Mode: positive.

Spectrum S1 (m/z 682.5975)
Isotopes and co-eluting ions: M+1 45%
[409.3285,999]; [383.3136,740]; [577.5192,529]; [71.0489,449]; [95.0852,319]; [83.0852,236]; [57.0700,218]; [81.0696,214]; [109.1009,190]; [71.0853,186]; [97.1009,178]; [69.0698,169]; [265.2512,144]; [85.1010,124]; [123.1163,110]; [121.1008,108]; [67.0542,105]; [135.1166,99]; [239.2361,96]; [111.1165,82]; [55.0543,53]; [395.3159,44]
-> The ion is C41H80NO6+. Class: Glycerolipids. Retention 1354 s. Energy setting: 30.
Fragment ions: 55.0543 C4H7+; 57.0700 C4H9+; 67.0542 C5H7+; 69.0698 C5H9+; 71.0489 C4H7O+; 71.0853 C5H11+; 81.0696 C6H9+; 83.0852 C6H11+; 85.1010 C6H13+; 95.0852 C7H11+; 97.1009 C7H13+; 109.1009 C8H13+; 111.1165 C8H15+; 121.1008 C9H13+; 123.1163 C9H15+; 135.1166 C10H15+; 239.2361 C16H31O+; 265.2512 C18H33O+; 383.3136 C23H43O4+; 395.3159 C24H43O4+; 577.5192 C37H69O4+ (loss of C4H11NO2)

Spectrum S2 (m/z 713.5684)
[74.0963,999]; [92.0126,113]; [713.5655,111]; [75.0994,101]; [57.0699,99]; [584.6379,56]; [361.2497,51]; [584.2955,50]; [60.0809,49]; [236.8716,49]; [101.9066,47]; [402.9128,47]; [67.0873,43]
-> The ion is C43H78NaO6+. This ion alone may not settle the call. Much of the strong signal is not assigned to this ion. The spectrum may be mixed. Retention 1357 s. Energy setting: 30.

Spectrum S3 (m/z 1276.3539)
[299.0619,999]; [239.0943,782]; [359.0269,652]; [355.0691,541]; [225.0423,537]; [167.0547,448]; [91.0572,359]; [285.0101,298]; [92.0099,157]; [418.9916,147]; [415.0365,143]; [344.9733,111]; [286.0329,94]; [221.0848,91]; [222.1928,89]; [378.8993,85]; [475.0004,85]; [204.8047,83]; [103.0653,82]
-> Reads as siloxane background ion. Retention 1369 s. Energy setting: 30.

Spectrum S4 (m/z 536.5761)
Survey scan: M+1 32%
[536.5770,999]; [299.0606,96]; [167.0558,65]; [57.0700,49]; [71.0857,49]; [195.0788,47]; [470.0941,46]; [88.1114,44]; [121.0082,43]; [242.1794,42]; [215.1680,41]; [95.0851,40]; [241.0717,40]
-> Best ion formula, uncertain: C36H74NO+. The call may need more than this one scan. Retention 1370 s. Energy setting: 30.

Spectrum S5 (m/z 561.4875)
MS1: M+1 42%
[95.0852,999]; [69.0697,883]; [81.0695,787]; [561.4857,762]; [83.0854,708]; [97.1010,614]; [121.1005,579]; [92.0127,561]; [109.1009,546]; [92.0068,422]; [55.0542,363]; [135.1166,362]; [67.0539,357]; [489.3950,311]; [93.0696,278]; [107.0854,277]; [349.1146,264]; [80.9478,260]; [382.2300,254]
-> Best ion formula, uncertain: C36H65O4+. Retention 1375 s. Energy setting: 30.
Fragment ions: 55.0542 C4H7+; 67.0539 C5H7+; 69.0697 C5H9+; 81.0695 C6H9+; 83.0854 C6H11+; 93.0696 C7H9+; 95.0852 C7H11+; 97.1010 C7H13+; 107.0854 C8H11+; 109.1009 C8H13+; 121.1005 C9H13+; 135.1166 C10H15+; 561.4857 precursor

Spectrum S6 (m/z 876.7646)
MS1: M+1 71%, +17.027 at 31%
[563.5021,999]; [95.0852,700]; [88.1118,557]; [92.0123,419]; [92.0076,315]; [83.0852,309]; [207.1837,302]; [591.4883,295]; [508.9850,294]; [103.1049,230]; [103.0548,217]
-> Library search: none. No confident formula. Small ions: 95.0852 C7H11+, 88.1118 C5H14N+, 83.0852 C6H11+. Retention 1380 s. Energy setting: 30.

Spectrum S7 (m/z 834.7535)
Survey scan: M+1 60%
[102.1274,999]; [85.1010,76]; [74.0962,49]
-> Best ion formula, uncertain: C52H100NO6+. Retention 1390 s. Energy setting: 30.
Fragment ions: 85.1010 C6H13+

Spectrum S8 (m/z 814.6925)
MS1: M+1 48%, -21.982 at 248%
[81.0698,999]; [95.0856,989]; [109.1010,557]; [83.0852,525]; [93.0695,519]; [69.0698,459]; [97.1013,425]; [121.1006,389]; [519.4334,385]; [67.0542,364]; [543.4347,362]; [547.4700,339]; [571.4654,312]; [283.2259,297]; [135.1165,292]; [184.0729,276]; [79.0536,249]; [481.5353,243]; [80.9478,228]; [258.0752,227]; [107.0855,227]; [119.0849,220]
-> The ion is C51H92NO6+. Class: Glycerolipids. A better scan would help confirm this. Retention 1390 s. Energy setting: 30.
Fragment ions: 67.0542 C5H7+; 69.0698 C5H9+; 79.0536 C6H7+; 81.0698 C6H9+; 83.0852 C6H11+; 93.0695 C7H9+; 95.0856 C7H11+; 97.1013 C7H13+; 107.0855 C8H11+; 109.1010 C8H13+; 119.0849 C9H11+; 121.1006 C9H13+; 135.1165 C10H15+; 184.0729 C9H12O4+•; 258.0752 C14H12NO4+; 283.2259 C17H31O3+; 547.4700 C35H63O4+

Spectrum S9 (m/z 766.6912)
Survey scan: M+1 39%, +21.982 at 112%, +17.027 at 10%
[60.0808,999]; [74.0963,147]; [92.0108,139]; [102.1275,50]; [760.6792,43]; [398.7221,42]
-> Best ion formula, uncertain: C47H92NO6+. Retention 1397 s. Energy setting: 30.

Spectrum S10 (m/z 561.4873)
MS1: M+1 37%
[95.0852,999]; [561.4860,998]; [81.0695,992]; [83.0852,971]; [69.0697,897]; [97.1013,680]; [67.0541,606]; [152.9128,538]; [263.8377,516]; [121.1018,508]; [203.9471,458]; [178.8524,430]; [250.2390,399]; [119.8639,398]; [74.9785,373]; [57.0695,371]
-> Best ion formula, uncertain: C36H65O4+. Retention 1402 s. Energy setting: 30.
Fragment ions: 57.0695 C4H9+; 67.0541 C5H7+; 69.0697 C5H9+; 81.0695 C6H9+; 83.0852 C6H11+; 95.0852 C7H11+; 97.1013 C7H13+; 121.1018 C9H13+; 561.4860 precursor

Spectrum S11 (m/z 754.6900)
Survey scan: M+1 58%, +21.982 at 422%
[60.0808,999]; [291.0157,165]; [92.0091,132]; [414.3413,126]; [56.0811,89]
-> Best ion formula, uncertain: C46H92NO6+. Retention 1412 s. Energy setting: 30.

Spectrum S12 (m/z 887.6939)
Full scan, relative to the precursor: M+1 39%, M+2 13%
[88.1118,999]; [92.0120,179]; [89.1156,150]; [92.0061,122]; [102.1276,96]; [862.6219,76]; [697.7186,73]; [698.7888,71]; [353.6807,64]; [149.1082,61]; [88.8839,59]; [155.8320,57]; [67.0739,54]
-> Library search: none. No confident formula. Small ions: 102.1276 C6H16N+, 88.1118 C5H14N+. Retention 1419 s. Energy setting: 30.

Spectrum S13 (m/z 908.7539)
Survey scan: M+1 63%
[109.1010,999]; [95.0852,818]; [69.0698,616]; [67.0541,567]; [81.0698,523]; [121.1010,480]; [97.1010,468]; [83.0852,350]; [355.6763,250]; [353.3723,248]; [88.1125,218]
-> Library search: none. No confident formula. Small ions: 121.1010 C9H13+, 109.1010 C8H13+, 97.1010 C7H13+, 95.0852 C7H11+, 83.0852 C6H11+, 81.0698 C6H9+, 69.0698 C5H9+, 67.0541 C5H7+. Retention 1427 s. Energy setting: 30.

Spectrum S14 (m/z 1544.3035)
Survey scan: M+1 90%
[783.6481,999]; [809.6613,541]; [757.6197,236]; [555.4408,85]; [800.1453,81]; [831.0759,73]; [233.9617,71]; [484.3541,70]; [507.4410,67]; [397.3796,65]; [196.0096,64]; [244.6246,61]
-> The ion is C96H176NaO12+. This ion alone may not settle the call. Much of the strong signal is not assigned to this ion. Retention 1428 s. Energy setting: 30.

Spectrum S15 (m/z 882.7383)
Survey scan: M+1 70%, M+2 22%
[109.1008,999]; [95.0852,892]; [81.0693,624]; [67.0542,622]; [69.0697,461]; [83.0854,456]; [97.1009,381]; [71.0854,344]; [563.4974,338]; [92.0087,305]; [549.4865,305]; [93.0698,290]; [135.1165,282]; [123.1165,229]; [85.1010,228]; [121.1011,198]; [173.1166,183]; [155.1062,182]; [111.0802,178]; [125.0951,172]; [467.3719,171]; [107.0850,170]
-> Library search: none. No confident formula. Small ions: 173.1166 C9H17O3+, 155.1062 C9H15O2+, 135.1165 C10H15+, 123.1165 C9H15+, 121.1011 C9H13+, 111.0802 C7H11O+, 109.1008 C8H13+, 107.0850 C8H11+, 97.1009 C7H13+, 95.0852 C7H11+, 93.0698 C7H9+, 85.1010 C6H13+, 83.0854 C6H11+, 81.0693 C6H9+, 71.0854 C5H11+, 69.0697 C5H9+, 67.0542 C5H7+. Retention 1429 s. Energy setting: 30.

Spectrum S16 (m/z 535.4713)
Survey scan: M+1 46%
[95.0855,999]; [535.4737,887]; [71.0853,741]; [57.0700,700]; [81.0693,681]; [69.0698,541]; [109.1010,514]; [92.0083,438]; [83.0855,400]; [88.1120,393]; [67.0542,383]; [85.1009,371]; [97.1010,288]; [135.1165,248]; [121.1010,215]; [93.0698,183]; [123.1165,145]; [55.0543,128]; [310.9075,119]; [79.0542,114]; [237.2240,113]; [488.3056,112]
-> Ion C34H63O4+, likely [M+H-H2O]+ of C34H64O5; structure open. Class: Glycerolipids. Retention 1432 s. Energy setting: 30.
Fragment ions: 55.0543 C4H7+; 57.0700 C4H9+; 67.0542 C5H7+; 69.0698 C5H9+; 71.0853 C5H11+; 79.0542 C6H7+; 81.0693 C6H9+; 83.0855 C6H11+; 85.1009 C6H13+; 93.0698 C7H9+; 95.0855 C7H11+; 97.1010 C7H13+; 109.1010 C8H13+; 121.1010 C9H13+; 123.1165 C9H15+; 135.1165 C10H15+; 535.4737 precursor

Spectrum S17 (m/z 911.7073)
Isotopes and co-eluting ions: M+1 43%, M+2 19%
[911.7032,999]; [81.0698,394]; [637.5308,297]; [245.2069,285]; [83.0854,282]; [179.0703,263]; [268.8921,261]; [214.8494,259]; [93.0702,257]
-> Best ion formula, uncertain: C58H96NaO6+. Retention 1442 s. Energy setting: 30.
Fragment ions: 81.0698 C6H9+; 83.0854 C6H11+; 93.0702 C7H9+; 179.0703 C10H11O3+; 911.7032 precursor

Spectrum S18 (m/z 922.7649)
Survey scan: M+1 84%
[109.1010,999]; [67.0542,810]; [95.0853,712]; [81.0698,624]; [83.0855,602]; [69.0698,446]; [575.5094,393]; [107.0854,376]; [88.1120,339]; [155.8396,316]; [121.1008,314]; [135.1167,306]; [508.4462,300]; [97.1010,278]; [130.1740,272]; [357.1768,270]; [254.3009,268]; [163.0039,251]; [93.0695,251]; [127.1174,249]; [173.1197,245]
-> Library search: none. No confident formula. Small ions: 135.1167 C10H15+, 121.1008 C9H13+, 109.1010 C8H13+, 107.0854 C8H11+, 97.1010 C7H13+, 95.0853 C7H11+, 93.0695 C7H9+, 88.1120 C5H14N+, 83.0855 C6H11+, 81.0698 C6H9+, 69.0698 C5H9+, 67.0542 C5H7+. Retention 1443 s. Energy setting: 30.

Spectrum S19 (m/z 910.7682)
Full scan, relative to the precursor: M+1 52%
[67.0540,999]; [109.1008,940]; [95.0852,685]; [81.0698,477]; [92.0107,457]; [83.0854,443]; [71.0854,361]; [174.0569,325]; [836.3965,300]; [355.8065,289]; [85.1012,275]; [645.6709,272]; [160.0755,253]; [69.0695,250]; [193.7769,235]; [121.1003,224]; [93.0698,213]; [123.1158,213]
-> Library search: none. No confident formula. Small ions: 121.1003 C9H13+, 109.1008 C8H13+, 95.0852 C7H11+, 93.0698 C7H9+, 85.1012 C6H13+, 83.0854 C6H11+, 81.0698 C6H9+, 71.0854 C5H11+, 69.0695 C5H9+, 67.0540 C5H7+. Retention 1453 s. Energy setting: 30.

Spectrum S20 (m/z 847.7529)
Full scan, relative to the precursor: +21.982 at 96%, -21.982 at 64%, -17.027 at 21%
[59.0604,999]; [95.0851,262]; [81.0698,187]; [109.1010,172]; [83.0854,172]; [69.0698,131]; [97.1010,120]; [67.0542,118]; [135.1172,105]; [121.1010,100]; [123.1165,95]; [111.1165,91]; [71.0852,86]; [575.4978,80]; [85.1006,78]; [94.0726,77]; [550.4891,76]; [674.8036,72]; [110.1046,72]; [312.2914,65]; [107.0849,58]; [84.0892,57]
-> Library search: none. No confident formula. Small ions: 123.1165 C9H15+, 121.1010 C9H13+, 111.1165 C8H15+, 109.1010 C8H13+, 107.0849 C8H11+, 97.1010 C7H13+, 95.0851 C7H11+, 85.1006 C6H13+, 83.0854 C6H11+, 81.0698 C6H9+, 71.0852 C5H11+, 69.0698 C5H9+, 67.0542 C5H7+, 59.0604 C2H7N2+. Retention 1470 s. Energy setting: 30.

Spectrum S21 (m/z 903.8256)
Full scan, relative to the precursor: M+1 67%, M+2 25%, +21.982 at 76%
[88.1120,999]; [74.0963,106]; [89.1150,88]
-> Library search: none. No confident formula. Small ions: 88.1120 C5H14N+, 74.0963 C4H12N+. Retention 1477 s. Energy setting: 30.

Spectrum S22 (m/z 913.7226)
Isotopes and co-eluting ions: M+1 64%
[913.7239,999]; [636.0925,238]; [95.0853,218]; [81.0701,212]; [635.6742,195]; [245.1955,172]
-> Best ion formula, uncertain: C58H98NaO6+. This ion alone may not settle the call. Retention 1483 s. Energy setting: 30.

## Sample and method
Organism: Mus musculus
Mass spectrometer: Thermo Q Exactive Orbitrap
Sample: time: 96 h; treatment: odd-chain fatty acid mix (FA 15:0, FA 17:0); dose: 100 uM; genotype: wild type; strain: 3T3-L1; material: differentiated adipocytes (cultured cells)
Study: Quantifying acyl-chain diversity in isobaric compound lipids containing monomethyl branched-chain fatty acids
Accession: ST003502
